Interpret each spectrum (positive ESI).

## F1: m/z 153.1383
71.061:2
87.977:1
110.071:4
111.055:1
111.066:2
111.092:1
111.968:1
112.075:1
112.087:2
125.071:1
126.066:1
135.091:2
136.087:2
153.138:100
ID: The ion is C9H17N2+. A better scan would help confirm this. Retention 705 s.

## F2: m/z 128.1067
58.065:14 = C3H8N+ (C4H6O lost)
59.061:28
60.045:4 = C2H6NO+ (C5H8 lost)
69.034:7 = C4H5O+ (C3H9N lost)
69.070:38 = C5H9+ (C2H5NO lost)
70.065:20 = C4H8N+ (C3H6O lost)
85.040:14
85.076:7
86.060:6 = C4H8NO+ (C3H6 lost)
86.096:4 = C5H12N+ (C2H2O lost)
87.019:23
87.091:4
88.075:13 = C4H10NO+ (C3H4 lost)
128.107:100 = precursor
ID: C7H14NO+; most likely C7H13NO as [M+H]+. No structure assigned. Retention 705 s.

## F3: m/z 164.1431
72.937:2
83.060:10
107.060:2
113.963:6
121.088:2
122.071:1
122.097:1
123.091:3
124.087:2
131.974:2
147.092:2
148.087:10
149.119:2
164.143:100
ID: Tentative composition C11H18N+. Retention 706 s.

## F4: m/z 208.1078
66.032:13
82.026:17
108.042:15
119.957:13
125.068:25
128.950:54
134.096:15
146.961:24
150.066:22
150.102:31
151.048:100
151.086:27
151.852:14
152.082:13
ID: Tentative composition C10H14N3O2+. A better scan would help confirm this. Much of the strong signal is not assigned to this ion. Retention 706 s.

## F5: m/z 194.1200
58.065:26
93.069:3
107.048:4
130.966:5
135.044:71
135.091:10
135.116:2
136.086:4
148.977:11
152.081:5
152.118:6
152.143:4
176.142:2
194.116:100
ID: Low-mass fragments fit 58.065 C3H8N+. No formula scored well. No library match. Retention 706 s.

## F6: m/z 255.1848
53.899:2
83.086:3 = C6H11+
87.977:4
134.096:4 = C9H12N+
255.186:100 = precursor
ID: C17H23N2+; most likely C17H22N2 as [M+H]+. No structure assigned. Retention 706 s.
Possible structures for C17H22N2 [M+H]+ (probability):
0.08 4,4'-Methylenebis(N,N-dimethylaniline), CN(C)c1ccc(Cc2ccc(N(C)C)cc2)cc1
0.03 Nc1ccc(CCCNCCc2ccccc2)cc1 (in silico)
0.89 other

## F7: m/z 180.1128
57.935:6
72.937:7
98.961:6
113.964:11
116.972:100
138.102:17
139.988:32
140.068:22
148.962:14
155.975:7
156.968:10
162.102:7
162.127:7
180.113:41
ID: Tentative composition C9H14N3O+. A better scan would help confirm this. Much of the strong signal is not assigned to this ion. Retention 707 s.

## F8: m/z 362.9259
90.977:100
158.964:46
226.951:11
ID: Reads as salt cluster ion (C5H5O10Na6+). Retention 707 s.

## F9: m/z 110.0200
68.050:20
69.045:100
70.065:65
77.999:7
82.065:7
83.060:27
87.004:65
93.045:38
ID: No formula scored well. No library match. Retention 707 s.

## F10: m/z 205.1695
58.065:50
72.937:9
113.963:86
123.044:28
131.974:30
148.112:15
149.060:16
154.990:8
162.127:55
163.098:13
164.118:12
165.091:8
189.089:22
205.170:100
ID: The ion is C13H21N2+. A better scan would help confirm this. Retention 708 s.

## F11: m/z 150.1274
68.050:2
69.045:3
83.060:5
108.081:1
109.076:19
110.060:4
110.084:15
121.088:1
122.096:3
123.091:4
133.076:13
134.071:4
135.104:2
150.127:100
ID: The ion is C10H16N+. Retention 708 s.

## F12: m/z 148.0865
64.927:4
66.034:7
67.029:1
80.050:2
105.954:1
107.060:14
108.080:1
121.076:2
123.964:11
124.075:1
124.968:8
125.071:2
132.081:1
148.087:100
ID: The ion is C8H10N3+. Retention 709 s.

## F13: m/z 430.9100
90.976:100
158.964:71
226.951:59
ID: Reads as inorganic or metal-containing ion. Retention 709 s.

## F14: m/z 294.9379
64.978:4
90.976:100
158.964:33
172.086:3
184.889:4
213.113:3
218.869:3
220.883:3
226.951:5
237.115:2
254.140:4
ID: Reads as inorganic or metal-containing ion. Retention 710 s.

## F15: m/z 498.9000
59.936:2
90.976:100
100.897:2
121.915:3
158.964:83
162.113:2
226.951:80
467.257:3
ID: Reads as salt cluster ion (C7H3O10F6Na6+). Retention 710 s.

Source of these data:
Sample origin: Rattus norvegicus
MS platform: Q Exactive
Setting: site NY
Material: cecum
Extract: 50% MeOH
Method: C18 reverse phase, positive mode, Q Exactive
Dataset: CMI - SEED - Cecum Metabolomics
